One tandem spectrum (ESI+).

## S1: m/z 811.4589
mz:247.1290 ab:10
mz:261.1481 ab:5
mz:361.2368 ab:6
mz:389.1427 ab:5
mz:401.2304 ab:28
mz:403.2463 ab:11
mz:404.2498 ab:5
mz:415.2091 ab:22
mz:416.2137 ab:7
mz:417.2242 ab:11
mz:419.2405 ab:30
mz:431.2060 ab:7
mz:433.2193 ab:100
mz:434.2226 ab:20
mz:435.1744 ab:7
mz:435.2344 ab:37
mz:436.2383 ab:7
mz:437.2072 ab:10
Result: Tentative composition C44H68NaO12+. A better scan would help confirm this. RT 79 s.
Peak formulas, by exact mass: 247.1290: C13H20NaO3+ | 261.1481: C16H21O3+ | 361.2368: C22H33O4+ | 389.1427: C17H25O10+ | 401.2304: C24H33O5+ | 403.2463: C24H35O5+ | 415.2091: C22H32NaO6+ | 417.2242: C22H34NaO6+ | 419.2405: C22H36NaO6+ | 431.2060: C24H31O7+ | 433.2193: C22H34NaO7+ | 435.1744: C33H23O+ | 435.2344: C22H36NaO7+

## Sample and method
Mass spectrometer: maXis
Sample: run type: standard; material: synthetic acyl ester mixture with fatty acid C22:4; method: LC-MS/MS, maXis Q-ToF, positive mode
Data set: Synthetic mixtures of acyl esters
Keywords: acyl esters, lipid
Accession: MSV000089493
